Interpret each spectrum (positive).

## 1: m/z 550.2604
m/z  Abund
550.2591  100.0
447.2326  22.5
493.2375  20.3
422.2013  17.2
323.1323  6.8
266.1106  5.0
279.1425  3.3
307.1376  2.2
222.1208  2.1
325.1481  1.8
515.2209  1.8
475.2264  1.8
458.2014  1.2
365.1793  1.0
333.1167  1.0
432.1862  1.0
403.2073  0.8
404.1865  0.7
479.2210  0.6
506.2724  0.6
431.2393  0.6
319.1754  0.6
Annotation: Likely formula C22H37N7O8 ([M+Na]+, ion C22H37N7NaO8+). Another ion of the same compound would help confirm this. (p = 0.87). tR 2.1 min.
Peak formulas, by exact mass: 222.1208 = C9H17N3NaO2+; 447.2326 = C19H32N6NaO5+ (C3H5NO3 lost); 475.2264 = C20H32N6NaO6+ (C2H5NO2 lost); 493.2375 = C20H34N6NaO7+ (C2H3NO lost); 550.2591 = precursor

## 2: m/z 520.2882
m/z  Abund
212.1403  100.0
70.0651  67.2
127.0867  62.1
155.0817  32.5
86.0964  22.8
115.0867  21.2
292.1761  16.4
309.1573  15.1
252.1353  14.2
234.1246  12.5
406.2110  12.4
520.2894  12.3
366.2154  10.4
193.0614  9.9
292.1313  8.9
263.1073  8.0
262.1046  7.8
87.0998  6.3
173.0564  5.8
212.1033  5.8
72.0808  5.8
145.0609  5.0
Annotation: Best ion formula, uncertain: C24H38N7O6+. Another ion of the same compound would help confirm this. (p = 0.56). tR 2.1 min.
Peak formulas, by exact mass: 70.0651 = C4H8N+; 72.0808 = C4H10N+; 86.0964 = C5H12N+; 115.0867 = C5H11N2O+; 127.0867 = C6H11N2O+; 145.0609 = C5H9N2O3+; 155.0817 = C7H11N2O2+; 193.0614 = C9H9N2O3+; 212.1033 = C9H14N3O3+; 212.1403 = C10H18N3O2+; 234.1246 = C12H16N3O2+; 252.1353 = C12H18N3O3+; 263.1073 = C18H15O2+; 520.2894 = precursor

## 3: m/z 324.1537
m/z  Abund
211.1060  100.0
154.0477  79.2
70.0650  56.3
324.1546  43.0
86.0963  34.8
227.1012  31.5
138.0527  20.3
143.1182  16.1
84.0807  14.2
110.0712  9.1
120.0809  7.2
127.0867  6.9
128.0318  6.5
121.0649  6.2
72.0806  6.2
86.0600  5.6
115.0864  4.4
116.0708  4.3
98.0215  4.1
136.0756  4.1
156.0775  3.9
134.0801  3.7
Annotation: Likely formula C13H23N3O5 ([M+Na]+, ion C13H23N3NaO5+). A better scan would help confirm this. (p = 0.89). tR 2.1 min.
Candidates for C13H23N3O5 [M+Na]+, with the chance of each: CC(C)CC(NC(=O)CN)C(=O)N1CC(O)CC1C(=O)O (0.11); CCC(C)C(NC(=O)CN)C(=O)N1CC(O)CC1C(=O)O (in silico) (0.04); none of these (0.85)
Peak formulas, by exact mass: 70.0650 = C4H8N+; 72.0806 = C4H10N+; 84.0807 = C5H10N+; 86.0600 = C4H8NO+; 86.0963 = C5H12N+; 98.0215 = C2H5NNaO2+; 110.0712 = C5H8N3+; 115.0864 = C5H11N2O+; 116.0708 = C5H10NO2+; 120.0809 = C8H10N+; 121.0649 = C8H9O+; 127.0867 = C6H11N2O+ (C7H12NNaO4 lost); 128.0318 = C3H7NNaO3+ (C10H16N2O2 lost); 136.0756 = C8H10NO+ (C5H13N2NaO4 lost); 138.0527 = C5H9NNaO2+ (C8H14N2O3 lost); 143.1182 = C7H15N2O+ (C6H8NNaO4 lost); 154.0477 = C5H9NNaO3+ (C8H14N2O2 lost); 211.1060 = C8H16N2NaO3+ (C5H7NO2 lost); 227.1012 = C8H16N2NaO4+ (C5H7NO lost); 324.1546 = precursor

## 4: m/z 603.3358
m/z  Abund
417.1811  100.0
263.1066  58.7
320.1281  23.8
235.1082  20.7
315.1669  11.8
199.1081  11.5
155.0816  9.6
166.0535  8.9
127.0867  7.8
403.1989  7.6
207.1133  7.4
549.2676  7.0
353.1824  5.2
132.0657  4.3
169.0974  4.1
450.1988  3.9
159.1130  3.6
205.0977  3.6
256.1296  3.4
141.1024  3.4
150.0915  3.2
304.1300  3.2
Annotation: Likely formula C13H23N3O5 ([2M+H]+, ion C26H47N6O10+). Another ion of the same compound would help confirm this. (p = 0.84). tR 2.1 min.
Peak formulas, by exact mass: 127.0867 = C6H11N2O+; 132.0657 = C5H10NO3+; 155.0816 = C7H11N2O2+; 169.0974 = C8H13N2O2+; 199.1081 = C9H15N2O3+; 207.1133 = C11H15N2O2+; 235.1082 = C12H15N2O3+; 263.1066 = C18H15O2+; 315.1669 = C13H23N4O5+; 320.1281 = C20H18NO3+; 353.1824 = C16H25N4O5+

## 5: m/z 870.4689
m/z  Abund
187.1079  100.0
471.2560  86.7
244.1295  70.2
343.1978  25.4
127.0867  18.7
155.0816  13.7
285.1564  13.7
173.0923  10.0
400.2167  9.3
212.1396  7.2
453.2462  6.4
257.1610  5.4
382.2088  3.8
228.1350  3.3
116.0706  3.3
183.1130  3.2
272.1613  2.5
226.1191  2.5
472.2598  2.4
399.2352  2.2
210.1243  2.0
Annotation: By mass alone: 173.0923 C7H13N2O3+, 155.0816 C7H11N2O2+, 127.0867 C6H11N2O+. No formula scored well. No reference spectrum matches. tR 2.2 min.

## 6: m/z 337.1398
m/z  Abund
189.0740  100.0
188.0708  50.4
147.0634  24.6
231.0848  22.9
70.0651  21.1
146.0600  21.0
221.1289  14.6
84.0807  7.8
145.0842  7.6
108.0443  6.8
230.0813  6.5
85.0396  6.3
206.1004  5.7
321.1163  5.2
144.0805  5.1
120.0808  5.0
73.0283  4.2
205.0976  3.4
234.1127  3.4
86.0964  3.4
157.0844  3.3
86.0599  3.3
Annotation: Composition C16H21N2O6+; not identified further. A better scan would help confirm this. tR 2.2 min.

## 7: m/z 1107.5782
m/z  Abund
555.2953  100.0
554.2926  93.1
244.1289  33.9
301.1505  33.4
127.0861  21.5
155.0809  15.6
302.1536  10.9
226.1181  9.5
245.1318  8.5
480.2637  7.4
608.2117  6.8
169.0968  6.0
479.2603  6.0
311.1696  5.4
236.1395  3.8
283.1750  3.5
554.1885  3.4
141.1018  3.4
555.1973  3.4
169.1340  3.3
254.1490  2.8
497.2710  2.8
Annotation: Best ion formula, uncertain: C48H79N14O16+. Another ion of the same compound would help confirm this. Much of the strong signal is not assigned to this ion. tR 2.3 min.

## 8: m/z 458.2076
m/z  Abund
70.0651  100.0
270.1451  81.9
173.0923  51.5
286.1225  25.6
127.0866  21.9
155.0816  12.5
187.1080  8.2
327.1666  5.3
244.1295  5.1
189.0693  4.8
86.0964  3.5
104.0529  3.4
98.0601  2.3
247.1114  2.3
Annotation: Best ion formula, uncertain: C19H32N5O6S+. (p = 0.66). tR 2.3 min.
Peak formulas, by exact mass: 70.0651 = C4H8N+; 127.0866 = C6H11N2O+; 155.0816 = C7H11N2O2+; 173.0923 = C7H13N2O3+; 187.1080 = C8H15N2O3+; 244.1295 = C10H18N3O4+; 270.1451 = C12H20N3O4+ (C7H12N2O2S lost); 286.1225 = C12H20N3O3S+ (C7H12N2O3 lost); 327.1666 = C14H23N4O5+ (C5H9NOS lost)

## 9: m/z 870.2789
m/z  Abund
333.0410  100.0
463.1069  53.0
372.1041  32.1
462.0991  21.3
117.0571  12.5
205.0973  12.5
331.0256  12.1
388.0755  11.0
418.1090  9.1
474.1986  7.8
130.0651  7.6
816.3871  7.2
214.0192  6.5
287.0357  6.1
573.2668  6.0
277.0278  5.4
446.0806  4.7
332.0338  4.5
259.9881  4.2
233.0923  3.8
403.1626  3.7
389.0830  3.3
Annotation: Best ion formula, uncertain: C33H49KN7O18+. Another ion of the same compound would help confirm this. (p = 0.63). tR 2.4 min.
Peak formulas, by exact mass: 117.0571 = C8H7N+•; 130.0651 = C9H8N+; 205.0973 = C11H13N2O2+; 214.0192 = C4H8NO9+; 259.9881 = C4H6NO12+

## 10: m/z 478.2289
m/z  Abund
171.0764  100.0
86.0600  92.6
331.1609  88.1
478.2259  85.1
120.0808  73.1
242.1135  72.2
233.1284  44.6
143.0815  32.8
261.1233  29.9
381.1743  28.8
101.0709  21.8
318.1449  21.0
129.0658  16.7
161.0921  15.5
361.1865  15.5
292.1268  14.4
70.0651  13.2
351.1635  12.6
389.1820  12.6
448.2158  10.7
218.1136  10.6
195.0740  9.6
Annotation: By mass alone: 171.0764 C7H11N2O3+, 161.0921 C6H13N2O3+, 143.0815 C6H11N2O2+, 129.0658 C5H9N2O2+, 120.0808 C8H10N+, 101.0709 C4H9N2O+, 86.0600 C4H8NO+, 70.0651 C4H8N+. No formula scored well. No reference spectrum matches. tR 2.4 min.

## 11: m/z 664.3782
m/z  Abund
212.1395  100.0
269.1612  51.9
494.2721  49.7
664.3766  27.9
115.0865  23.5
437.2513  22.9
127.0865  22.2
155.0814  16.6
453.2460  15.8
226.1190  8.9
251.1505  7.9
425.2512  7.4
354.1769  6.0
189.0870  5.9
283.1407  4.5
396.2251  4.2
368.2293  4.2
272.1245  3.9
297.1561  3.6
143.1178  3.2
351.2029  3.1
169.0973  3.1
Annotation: By mass alone: 155.0814 C7H11N2O2+, 127.0865 C6H11N2O+, 115.0865 C5H11N2O+. No formula scored well. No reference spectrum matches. tR 2.5 min.

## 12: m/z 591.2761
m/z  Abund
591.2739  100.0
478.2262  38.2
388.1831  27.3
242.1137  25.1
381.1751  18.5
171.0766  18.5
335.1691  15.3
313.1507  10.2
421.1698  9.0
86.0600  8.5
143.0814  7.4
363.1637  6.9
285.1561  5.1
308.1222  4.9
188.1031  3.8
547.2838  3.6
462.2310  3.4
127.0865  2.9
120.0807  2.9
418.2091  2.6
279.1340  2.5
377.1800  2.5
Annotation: By mass alone: 171.0766 C7H11N2O3+, 143.0814 C6H11N2O2+, 127.0865 C6H11N2O+, 120.0807 C8H10N+, 86.0600 C4H8NO+. No formula scored well. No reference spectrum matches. tR 2.5 min.

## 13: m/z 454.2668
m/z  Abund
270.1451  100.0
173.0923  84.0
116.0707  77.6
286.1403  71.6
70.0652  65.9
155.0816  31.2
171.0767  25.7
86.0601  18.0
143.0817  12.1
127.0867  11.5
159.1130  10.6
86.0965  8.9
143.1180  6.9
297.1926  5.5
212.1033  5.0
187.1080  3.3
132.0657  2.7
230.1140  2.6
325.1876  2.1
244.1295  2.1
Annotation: Likely formula C21H35N5O6 ([M+H]+, ion C21H36N5O6+). (p = 0.76). tR 2.6 min.
Candidates for C21H35N5O6 [M+H]+, with the chance of each: CC(C)CC(NC(=O)C(C)NC(=O)C1CCCN1)C(=O)NCC(=O)N1CCCC1C(=O)O (in silico) (0.04); CCC(C)C(NC(=O)C(C)N)C(=O)N1CCCC1C(=O)N1CCCC1C(=O)NCC(=O)O (in silico) (0.04); CCC(C)C(NC(=O)CNC(=O)C1CCCN1)C(=O)NC(C)C(=O)N1CCCC1C(=O)O (in silico) (0.03); none of these (0.89)
Peak formulas, by exact mass: 70.0652 = C4H8N+; 86.0601 = C4H8NO+; 86.0965 = C5H12N+; 116.0707 = C5H10NO2+; 127.0867 = C6H11N2O+; 143.0817 = C6H11N2O2+; 143.1180 = C7H15N2O+; 155.0816 = C7H11N2O2+; 159.1130 = C7H15N2O2+; 171.0767 = C7H11N2O3+; 173.0923 = C7H13N2O3+; 212.1033 = C9H14N3O3+; 270.1451 = C12H20N3O4+ (C9H16N2O2 lost); 286.1403 = C12H20N3O5+ (C9H16N2O lost); 297.1926 = C14H25N4O3+ (C7H11NO3 lost)

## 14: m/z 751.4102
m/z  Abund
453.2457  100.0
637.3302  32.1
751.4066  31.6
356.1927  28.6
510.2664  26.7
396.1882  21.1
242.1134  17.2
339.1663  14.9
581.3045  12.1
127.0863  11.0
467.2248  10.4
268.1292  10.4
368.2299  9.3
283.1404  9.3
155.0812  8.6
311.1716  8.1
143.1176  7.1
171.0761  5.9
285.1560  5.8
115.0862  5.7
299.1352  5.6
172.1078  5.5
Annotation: By mass alone: 172.1078 C7H14N3O2+, 171.0761 C7H11N2O3+, 115.0862 C5H11N2O+. Ranked ion formulas (unconfirmed): C32H59N6O14+ (score 0.11, explains 100%). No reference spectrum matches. tR 2.6 min.

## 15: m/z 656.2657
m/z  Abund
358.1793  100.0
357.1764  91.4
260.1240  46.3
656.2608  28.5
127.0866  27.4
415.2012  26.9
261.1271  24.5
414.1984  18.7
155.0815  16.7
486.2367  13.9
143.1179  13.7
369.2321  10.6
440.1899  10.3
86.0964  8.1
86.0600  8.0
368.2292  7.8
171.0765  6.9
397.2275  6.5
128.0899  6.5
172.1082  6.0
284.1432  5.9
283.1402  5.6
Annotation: Likely formula C28H39N7O10 ([M+Na]+, ion C28H39N7NaO10+). Another ion of the same compound would help confirm this. (p = 0.88). tR 2.6 min.
Peak formulas, by exact mass: 86.0600 = C4H8NO+; 86.0964 = C5H12N+; 127.0866 = C6H11N2O+; 143.1179 = C7H15N2O+; 155.0815 = C7H11N2O2+; 171.0765 = C7H11N2O3+; 172.1082 = C7H14N3O2+; 261.1271 = C19H17O+; 283.1402 = C12H19N4O4+; 414.1984 = C17H28N5O7+; 656.2608 = precursor

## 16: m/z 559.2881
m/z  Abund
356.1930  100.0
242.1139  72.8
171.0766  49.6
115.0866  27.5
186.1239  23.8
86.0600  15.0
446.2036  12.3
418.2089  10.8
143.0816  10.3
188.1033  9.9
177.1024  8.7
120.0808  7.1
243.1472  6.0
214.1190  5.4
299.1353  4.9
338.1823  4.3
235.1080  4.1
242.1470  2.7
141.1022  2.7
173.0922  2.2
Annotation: Best ion formula, uncertain: C27H39N6O7+. (p = 0.86). tR 2.7 min.
Candidates for C27H38N6O7 [M+H]+, with the chance of each: CC(C)CC1NC(=O)CNC(=O)C(Cc2ccccc2)NC(=O)C(C)NC(=O)CNC(=O)C2CC(O)CN2C1=O (in silico) (0.04); CC(C)CC1NC(=O)C(Cc2ccccc2)NC(=O)CNC(=O)C(C)NC(=O)CNC(=O)C2CC(O)CN2C1=O (in silico) (0.03); CC1NC(=O)CNC(=O)C2CC(O)CN2C(=O)C(C(C)C)NC(=O)C(Cc2ccccc2)NC(=O)C(C)NC1=O (in silico) (0.03); none of these (0.90)
Peak formulas, by exact mass: 86.0600 = C4H8NO+; 115.0866 = C5H11N2O+; 120.0808 = C8H10N+; 143.0816 = C6H11N2O2+; 171.0766 = C7H11N2O3+; 177.1024 = C10H13N2O+; 186.1239 = C8H16N3O2+; 188.1033 = C7H14N3O3+; 214.1190 = C9H16N3O3+; 235.1080 = C12H15N2O3+; 242.1139 = C10H16N3O4+; 299.1353 = C12H19N4O5+; 338.1823 = C15H24N5O4+; 356.1930 = C15H26N5O5+; 418.2089 = C20H28N5O5+ (C7H11NO2 lost); 446.2036 = C21H28N5O6+ (C6H11NO lost)

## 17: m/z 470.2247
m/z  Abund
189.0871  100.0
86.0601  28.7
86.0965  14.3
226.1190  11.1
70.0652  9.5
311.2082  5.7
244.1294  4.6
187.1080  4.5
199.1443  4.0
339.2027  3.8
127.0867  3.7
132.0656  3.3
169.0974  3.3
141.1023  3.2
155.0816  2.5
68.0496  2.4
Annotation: By mass alone: 86.0965 C5H12N+, 86.0601 C4H8NO+, 70.0652 C4H8N+. No formula scored well. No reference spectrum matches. tR 2.7 min.

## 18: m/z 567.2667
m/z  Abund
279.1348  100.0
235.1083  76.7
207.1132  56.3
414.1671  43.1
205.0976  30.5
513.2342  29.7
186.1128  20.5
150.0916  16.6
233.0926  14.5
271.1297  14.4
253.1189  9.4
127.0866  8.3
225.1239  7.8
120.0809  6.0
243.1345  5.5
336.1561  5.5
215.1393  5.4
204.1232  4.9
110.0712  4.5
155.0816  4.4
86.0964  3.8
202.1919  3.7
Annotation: Neutral losses: 3 H2O to 513.2342. By mass alone: 150.0916 C9H12NO+, 127.0866 C6H11N2O+, 120.0809 C8H10N+. No formula scored well. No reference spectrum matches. tR 2.8 min.

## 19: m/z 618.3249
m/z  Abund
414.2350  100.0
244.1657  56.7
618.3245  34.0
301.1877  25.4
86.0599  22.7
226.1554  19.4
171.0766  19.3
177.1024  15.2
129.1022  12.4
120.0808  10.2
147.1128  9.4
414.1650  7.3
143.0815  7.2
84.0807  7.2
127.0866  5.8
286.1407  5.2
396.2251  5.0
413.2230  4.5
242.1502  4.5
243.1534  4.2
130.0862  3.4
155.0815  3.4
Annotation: Likely NCCCCC(NC(=O)C1CCCN1C(=O)CNC(=O)C1CC(O)CN1C(=O)C(Cc1ccccc1)NC(=O)CN)C(=O)O or a close isomer (C29H43N7O8, [M+H]+). (p = 0.75). tR 2.8 min.
Candidates for C29H43N7O8 [M+H]+, with the chance of each: NCCCCC(NC(=O)C1CCCN1C(=O)CNC(=O)C1CC(O)CN1C(=O)C(Cc1ccccc1)NC(=O)CN)C(=O)O (0.75); none of these (0.25)
Peak formulas, by exact mass: 84.0807 = C5H10N+; 86.0599 = C4H8NO+; 120.0808 = C8H10N+; 127.0866 = C6H11N2O+; 129.1022 = C6H13N2O+; 143.0815 = C6H11N2O2+; 147.1128 = C6H15N2O2+; 171.0766 = C7H11N2O3+; 177.1024 = C10H13N2O+; 226.1554 = C11H20N3O2+; 242.1502 = C11H20N3O3+; 244.1657 = C11H22N3O3+; 301.1877 = C13H25N4O4+; 396.2251 = C18H30N5O5+; 414.2350 = C18H32N5O6+; 618.3245 = precursor

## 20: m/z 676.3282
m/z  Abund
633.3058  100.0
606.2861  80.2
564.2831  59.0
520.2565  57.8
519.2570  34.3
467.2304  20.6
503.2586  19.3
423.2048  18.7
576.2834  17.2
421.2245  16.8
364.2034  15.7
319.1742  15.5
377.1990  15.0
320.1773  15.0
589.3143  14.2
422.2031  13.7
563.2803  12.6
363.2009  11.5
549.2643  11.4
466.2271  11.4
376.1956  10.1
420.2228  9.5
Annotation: Likely formula C29H47N7O10 ([M+Na]+, ion C29H47N7NaO10+). A better scan would help confirm this. (p = 0.85). tR 2.8 min.
Peak formulas, by exact mass: 377.1990 = C10H29N6O9+; 549.2643 = C23H38N6NaO8+ (C6H9NO2 lost)

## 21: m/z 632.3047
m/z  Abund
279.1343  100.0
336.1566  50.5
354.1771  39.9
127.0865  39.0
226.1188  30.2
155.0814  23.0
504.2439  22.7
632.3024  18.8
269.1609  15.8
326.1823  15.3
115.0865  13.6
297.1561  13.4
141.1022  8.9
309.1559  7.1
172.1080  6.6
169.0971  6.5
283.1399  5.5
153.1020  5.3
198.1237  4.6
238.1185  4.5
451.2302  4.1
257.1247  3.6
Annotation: Likely formula C29H41N7O9 ([M+H]+, ion C29H42N7O9+). (p = 0.73). tR 2.8 min.
Candidates for C29H41N7O9 [M+H]+, with the chance of each: NC(=O)CCC(NC(=O)C1CCCN1)C(=O)NC(CCC(N)=O)C(=O)N1CCCC1C(=O)NC(Cc1ccc(O)cc1)C(=O)O (0.17); NCC(=O)NCC(=O)NCCCCC(NC(=O)C1CCC(=O)N1)C(=O)N1CCCC1C(=O)NC(Cc1ccc(O)cc1)C(=O)O (in silico) (0.04); none of these (0.79)
Peak formulas, by exact mass: 115.0865 = C5H11N2O+; 127.0865 = C6H11N2O+; 141.1022 = C7H13N2O+; 153.1020 = C8H13N2O+; 155.0814 = C7H11N2O2+; 169.0971 = C8H13N2O2+; 172.1080 = C7H14N3O2+; 198.1237 = C9H16N3O2+; 226.1188 = C10H16N3O3+; 238.1185 = C11H16N3O3+; 269.1609 = C12H21N4O3+; 297.1561 = C13H21N4O4+; 309.1559 = C14H21N4O4+; 451.2302 = C20H31N6O6+ (C9H11NO3 lost); 504.2439 = C24H34N5O7+ (C5H8N2O2 lost); 632.3024 = precursor

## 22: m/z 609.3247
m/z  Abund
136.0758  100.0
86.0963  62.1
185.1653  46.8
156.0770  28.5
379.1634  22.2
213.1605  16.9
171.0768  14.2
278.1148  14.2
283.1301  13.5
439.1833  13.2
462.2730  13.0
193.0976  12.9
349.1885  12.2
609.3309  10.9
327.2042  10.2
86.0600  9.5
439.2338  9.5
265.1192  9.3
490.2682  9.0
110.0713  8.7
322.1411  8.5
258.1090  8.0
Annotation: [M+H]+ of C28H44N6O9; a weak lead is CCC(C)C(N)C(=O)NC(C(=O)NCC(=O)NCC(=O)NC(Cc1ccc(O)cc1)C(=O)NC(C(=O)O)C(C)O)C(C)C or something close to it. (p = 0.51). tR 2.8 min.
Candidates for C28H44N6O9 [M+H]+, with the chance of each: CCC(C)C(N)C(=O)NC(C(=O)NCC(=O)NCC(=O)NC(Cc1ccc(O)cc1)C(=O)NC(C(=O)O)C(C)O)C(C)C (0.13); none of these (0.87)
Peak formulas, by exact mass: 86.0600 = C4H8NO+; 86.0963 = C5H12N+; 110.0713 = C5H8N3+; 136.0758 = C8H10NO+; 156.0770 = C6H10N3O2+; 171.0768 = C7H11N2O3+; 185.1653 = C10H21N2O+; 193.0976 = C10H13N2O2+; 213.1605 = C11H21N2O2+; 258.1090 = C10H16N3O5+; 379.1634 = C19H25NO7+•; 439.1833 = C19H27N4O8+ (C9H18N2O lost); 439.2338 = C23H35O8+ (C5H10N6O lost); 609.3309 = precursor

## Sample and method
Organism or sample type: Burkholderia
Instrument: Orbitrap ID-X
Sample metadata: method: Orbitrap ID-X LC-MS/MS; medium: 2S4G; extract: butanol
Dataset: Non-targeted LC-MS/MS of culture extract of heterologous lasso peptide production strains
